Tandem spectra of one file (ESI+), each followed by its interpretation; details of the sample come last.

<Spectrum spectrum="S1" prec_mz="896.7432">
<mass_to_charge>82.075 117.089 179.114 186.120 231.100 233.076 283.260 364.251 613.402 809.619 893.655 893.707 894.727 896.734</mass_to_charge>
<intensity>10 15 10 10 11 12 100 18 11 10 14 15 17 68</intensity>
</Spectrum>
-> Not annotated. Elutes at 12.8 min.

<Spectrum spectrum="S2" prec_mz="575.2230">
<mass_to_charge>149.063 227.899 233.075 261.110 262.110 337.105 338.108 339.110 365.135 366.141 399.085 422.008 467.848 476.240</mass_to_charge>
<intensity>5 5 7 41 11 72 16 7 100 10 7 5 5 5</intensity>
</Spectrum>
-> C31H36NaO9+; most likely C31H36O9 as [M+Na]+. No structure assigned. Elutes at 13.8 min.
Annotated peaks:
  365.135 C20H22NaO5+

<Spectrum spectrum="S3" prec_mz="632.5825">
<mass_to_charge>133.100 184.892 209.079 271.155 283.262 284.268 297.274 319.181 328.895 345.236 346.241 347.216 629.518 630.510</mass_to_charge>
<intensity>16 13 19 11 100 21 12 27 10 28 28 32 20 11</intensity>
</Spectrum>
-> The ion is C37H78NO6+. A better scan would help confirm this. Elutes at 12.5 min.

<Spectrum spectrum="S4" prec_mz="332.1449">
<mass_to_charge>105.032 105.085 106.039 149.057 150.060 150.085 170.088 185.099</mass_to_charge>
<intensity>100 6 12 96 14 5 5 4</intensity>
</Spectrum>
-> Small ions: 106.039 C5H4N3+. Formula candidates: C14H26N3O2S2+, score 0.14. Elutes at 12.8 min.

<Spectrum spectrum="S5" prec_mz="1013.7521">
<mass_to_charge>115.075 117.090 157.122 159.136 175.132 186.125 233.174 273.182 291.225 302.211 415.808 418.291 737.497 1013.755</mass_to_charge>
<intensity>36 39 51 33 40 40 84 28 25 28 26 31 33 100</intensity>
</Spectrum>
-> Small ions: 157.122 C9H17O2+, 115.075 C6H11O2+. Elutes at 12.5 min.

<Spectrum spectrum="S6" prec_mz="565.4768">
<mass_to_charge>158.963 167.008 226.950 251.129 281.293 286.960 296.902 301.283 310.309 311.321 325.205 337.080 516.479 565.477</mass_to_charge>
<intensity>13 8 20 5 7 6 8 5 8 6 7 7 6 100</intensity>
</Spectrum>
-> Ion formula probably C33H66NaO5+. This ion alone may not settle the call. Elutes at 12.9 min.

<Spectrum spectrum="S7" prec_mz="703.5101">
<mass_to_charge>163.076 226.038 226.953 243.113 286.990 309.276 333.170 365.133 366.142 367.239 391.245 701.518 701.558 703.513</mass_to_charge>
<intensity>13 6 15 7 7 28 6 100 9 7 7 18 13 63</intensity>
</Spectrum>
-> Ion formula probably C40H72NaO8+. Elutes at 12.4 min.

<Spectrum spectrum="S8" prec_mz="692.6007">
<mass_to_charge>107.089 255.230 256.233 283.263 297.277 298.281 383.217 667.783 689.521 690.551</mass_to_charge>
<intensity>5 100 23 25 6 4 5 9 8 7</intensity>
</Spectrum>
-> Formula candidates: C39H82NO8+, score 0.52. If C39H82NO8+: peaks explained: 297.277 C19H37O2+, 283.263 C18H35O2+, 255.230 C16H31O2+. Elutes at 12.4 min.

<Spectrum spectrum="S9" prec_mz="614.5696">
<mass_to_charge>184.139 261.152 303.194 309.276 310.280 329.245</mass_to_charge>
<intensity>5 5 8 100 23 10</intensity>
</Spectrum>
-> C37H76NO5+; most likely C37H72O5 as [M+NH4]+. No structure assigned. Elutes at 12.8 min.

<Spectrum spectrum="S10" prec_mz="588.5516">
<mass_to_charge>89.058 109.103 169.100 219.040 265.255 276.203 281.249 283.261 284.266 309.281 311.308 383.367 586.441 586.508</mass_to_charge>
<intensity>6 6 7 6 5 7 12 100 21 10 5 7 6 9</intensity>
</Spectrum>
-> C35H74NO5+; most likely C35H70O5 as [M+NH4]+. No structure assigned. A better scan would help confirm this. Elutes at 13.1 min.
Candidates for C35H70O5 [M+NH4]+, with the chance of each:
  2-[2-(2-tridecoxyethoxy)ethoxy]ethyl hexadecanoate, CCCCCCCCCCCCCCCC(=O)OCCOCCOCCOCCCCCCCCCCCCC, p=0.42
  something else, p=0.58
Annotated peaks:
  283.261 C18H35O2+

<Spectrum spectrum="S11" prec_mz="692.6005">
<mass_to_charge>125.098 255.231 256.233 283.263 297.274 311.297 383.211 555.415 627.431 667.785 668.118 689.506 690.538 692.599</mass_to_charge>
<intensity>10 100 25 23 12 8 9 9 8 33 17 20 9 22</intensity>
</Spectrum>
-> Not annotated. Elutes at 12.3 min.

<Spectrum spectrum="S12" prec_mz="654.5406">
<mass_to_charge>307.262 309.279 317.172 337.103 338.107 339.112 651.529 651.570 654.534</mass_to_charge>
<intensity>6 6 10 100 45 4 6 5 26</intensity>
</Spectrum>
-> Ion formula probably C40H73NNaO4+. This ion alone may not settle the call. Elutes at 12.7 min.

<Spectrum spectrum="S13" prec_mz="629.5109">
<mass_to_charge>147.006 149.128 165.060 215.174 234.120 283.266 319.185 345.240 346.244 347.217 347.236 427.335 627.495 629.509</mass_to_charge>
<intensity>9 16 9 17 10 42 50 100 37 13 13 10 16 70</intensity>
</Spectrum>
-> Ion formula probably C40H69O5+. A better scan would help confirm this. Some main peaks are unassigned, so the spectrum may be mixed. Elutes at 12.6 min.

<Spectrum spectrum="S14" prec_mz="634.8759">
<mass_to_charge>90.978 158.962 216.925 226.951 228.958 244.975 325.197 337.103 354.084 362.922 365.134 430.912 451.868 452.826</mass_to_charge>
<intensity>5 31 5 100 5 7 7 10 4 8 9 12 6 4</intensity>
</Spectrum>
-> Reads as inorganic or metal-containing ion. A better scan would help confirm this. Elutes at 13.3 min.

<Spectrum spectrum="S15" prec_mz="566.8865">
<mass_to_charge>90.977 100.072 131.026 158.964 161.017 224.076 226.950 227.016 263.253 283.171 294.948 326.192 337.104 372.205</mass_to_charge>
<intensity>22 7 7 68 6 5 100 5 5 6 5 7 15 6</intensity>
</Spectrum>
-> Reads as inorganic or metal-containing ion. Elutes at 13.3 min.

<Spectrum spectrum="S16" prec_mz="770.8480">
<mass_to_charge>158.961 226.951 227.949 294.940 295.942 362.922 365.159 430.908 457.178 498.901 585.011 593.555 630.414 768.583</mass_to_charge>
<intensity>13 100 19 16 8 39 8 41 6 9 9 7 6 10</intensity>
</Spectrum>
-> Likely salt cluster ion: C11H7O18F6Na10+. Elutes at 13.3 min.

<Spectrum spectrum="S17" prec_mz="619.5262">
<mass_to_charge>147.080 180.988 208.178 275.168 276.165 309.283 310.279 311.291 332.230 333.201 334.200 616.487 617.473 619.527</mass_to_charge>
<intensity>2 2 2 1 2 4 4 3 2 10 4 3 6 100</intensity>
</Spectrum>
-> Ion formula probably C39H71O5+. A better scan would help confirm this. Elutes at 12.3 min.

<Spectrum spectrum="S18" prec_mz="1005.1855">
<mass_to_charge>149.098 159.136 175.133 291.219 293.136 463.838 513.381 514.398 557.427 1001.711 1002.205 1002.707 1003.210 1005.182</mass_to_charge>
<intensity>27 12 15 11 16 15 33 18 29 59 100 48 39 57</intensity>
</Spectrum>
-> Not annotated. Elutes at 12.9 min.

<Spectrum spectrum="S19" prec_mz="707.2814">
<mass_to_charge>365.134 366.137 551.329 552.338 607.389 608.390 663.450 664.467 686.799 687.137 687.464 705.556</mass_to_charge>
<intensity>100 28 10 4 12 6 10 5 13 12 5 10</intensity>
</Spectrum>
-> Ion formula probably C40H44NaO10+. Elutes at 12.7 min.
Annotated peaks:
  365.134 C20H22NaO5+

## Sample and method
Organism or sample type: Homo sapiens
Instrument: maXis
Study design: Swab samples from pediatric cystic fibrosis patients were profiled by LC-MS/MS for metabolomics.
Method: maXis LC-MS/MS
Clinical group: pediatric cystic fibrosis
Data set: Pediatric CF samples
Accession: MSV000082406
